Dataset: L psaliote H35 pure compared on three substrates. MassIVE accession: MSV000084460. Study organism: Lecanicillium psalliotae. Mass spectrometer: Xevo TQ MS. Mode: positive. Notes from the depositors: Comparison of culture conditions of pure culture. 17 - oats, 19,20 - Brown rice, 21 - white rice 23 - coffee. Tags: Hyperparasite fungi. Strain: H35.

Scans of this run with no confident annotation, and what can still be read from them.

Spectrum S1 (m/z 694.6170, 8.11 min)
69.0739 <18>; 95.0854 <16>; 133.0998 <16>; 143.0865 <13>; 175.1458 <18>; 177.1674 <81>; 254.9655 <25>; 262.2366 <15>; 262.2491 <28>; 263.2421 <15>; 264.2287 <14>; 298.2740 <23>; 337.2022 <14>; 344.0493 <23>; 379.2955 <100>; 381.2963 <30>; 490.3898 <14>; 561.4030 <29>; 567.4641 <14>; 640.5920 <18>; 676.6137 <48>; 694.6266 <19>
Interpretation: No formula scored well. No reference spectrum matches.

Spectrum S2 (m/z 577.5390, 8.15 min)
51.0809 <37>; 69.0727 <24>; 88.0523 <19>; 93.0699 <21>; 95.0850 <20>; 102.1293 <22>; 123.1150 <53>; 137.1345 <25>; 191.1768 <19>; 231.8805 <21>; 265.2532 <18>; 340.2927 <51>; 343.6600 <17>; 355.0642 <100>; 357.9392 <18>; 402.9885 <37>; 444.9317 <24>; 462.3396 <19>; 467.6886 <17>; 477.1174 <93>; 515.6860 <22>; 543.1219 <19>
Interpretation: No formula scored well. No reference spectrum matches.

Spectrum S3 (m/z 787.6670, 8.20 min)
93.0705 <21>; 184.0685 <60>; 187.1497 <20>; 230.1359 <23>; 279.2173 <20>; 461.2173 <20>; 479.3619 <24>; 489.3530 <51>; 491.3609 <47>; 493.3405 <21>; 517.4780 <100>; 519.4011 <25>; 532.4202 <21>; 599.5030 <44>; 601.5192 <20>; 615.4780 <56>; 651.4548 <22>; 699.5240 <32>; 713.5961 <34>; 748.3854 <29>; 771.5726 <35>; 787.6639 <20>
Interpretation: No formula scored well. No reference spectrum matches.

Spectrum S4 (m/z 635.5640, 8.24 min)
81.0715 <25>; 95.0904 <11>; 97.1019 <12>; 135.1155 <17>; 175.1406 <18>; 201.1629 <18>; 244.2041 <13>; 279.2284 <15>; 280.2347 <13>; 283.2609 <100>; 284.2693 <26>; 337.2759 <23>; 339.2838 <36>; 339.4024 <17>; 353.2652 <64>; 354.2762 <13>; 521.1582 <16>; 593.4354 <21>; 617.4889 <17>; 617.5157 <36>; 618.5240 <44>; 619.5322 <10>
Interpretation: Ion formula probably C40H75O5+. This scan alone may not settle the call.

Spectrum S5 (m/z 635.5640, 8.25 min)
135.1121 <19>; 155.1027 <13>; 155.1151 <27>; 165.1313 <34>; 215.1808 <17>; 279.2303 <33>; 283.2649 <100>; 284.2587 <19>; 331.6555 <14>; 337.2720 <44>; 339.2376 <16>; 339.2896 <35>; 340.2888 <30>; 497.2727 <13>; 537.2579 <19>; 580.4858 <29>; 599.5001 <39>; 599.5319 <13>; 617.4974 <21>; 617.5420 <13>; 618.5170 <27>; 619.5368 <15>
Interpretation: Ion formula probably C40H75O5+. This scan alone may not settle the call. Much of the strong signal is not assigned to this ion.

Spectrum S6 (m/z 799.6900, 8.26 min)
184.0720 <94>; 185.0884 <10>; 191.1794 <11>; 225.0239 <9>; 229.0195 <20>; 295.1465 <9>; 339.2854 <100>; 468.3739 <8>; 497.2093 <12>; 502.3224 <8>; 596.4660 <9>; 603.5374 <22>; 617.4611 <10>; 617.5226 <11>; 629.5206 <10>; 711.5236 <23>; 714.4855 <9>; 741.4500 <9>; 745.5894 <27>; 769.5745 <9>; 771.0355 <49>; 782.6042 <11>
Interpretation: No formula scored well. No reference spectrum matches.

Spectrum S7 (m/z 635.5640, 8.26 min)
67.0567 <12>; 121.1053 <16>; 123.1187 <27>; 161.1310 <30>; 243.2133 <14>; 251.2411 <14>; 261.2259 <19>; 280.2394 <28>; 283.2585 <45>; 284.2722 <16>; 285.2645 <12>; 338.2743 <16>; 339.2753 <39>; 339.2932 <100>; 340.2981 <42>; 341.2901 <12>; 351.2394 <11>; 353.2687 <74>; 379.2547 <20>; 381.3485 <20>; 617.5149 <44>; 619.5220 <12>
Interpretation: Ion formula probably C40H75O5+. This scan alone may not settle the call. Much of the strong signal is not assigned to this ion.

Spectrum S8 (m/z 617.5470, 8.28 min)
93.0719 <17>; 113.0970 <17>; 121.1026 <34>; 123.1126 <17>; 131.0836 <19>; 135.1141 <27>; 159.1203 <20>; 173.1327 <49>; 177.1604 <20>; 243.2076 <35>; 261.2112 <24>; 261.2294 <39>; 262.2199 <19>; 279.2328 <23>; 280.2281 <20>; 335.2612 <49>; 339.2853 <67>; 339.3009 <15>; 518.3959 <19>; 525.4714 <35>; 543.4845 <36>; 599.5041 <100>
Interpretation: No formula scored well. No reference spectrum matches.

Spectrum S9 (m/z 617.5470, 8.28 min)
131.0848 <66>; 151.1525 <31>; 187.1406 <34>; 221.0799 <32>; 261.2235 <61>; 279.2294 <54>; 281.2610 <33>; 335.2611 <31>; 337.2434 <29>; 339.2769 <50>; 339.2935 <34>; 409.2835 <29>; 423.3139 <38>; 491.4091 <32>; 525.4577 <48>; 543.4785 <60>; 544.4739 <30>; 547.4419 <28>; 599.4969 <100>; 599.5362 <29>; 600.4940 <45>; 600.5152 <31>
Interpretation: Precursor loses H2O to 599.5362. No formula scored well. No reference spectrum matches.

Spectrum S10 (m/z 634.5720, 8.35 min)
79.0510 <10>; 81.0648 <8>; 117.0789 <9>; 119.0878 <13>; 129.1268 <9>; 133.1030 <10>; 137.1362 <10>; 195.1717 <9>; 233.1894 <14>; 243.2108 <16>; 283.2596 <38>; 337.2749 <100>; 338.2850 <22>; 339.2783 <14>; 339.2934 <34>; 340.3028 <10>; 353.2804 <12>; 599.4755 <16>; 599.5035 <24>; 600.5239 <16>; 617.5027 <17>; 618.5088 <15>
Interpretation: No formula scored well. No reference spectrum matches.

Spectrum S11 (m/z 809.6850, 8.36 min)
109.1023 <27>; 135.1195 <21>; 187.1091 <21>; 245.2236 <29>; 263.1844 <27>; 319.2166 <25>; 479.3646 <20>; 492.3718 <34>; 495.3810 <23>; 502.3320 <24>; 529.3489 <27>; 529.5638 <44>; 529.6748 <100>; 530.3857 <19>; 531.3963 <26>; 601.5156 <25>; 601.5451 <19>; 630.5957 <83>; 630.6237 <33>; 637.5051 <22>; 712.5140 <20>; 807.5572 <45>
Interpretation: No formula scored well. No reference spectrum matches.

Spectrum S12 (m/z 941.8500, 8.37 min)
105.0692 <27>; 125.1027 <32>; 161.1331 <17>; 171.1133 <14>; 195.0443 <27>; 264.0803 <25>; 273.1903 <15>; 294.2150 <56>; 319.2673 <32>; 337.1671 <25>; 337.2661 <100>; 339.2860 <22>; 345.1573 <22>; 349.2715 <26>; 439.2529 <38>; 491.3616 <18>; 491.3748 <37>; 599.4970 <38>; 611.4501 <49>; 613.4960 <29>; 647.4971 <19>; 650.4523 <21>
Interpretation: No formula scored well. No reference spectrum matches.

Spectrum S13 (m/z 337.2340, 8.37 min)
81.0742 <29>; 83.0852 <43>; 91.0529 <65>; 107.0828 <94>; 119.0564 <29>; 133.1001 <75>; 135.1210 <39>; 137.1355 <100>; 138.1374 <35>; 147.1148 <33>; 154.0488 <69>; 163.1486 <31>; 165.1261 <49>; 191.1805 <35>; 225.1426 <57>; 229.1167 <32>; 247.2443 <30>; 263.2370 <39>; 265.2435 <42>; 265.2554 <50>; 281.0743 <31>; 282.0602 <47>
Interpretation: No formula scored well. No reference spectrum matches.

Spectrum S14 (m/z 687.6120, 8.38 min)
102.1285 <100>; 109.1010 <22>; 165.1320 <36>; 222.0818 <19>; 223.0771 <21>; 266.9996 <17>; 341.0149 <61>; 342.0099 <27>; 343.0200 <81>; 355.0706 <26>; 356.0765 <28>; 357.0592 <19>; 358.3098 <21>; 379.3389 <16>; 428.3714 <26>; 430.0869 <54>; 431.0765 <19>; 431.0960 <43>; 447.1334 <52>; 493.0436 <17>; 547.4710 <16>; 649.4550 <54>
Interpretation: No formula scored well. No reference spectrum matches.

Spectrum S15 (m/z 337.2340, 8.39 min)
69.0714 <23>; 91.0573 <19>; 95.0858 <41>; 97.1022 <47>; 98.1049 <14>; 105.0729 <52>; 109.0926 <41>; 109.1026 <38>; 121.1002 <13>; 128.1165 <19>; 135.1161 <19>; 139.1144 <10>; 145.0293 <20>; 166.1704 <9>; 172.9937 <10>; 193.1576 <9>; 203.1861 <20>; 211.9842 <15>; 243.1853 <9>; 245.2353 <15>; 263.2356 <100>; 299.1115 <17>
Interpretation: No formula scored well. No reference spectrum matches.
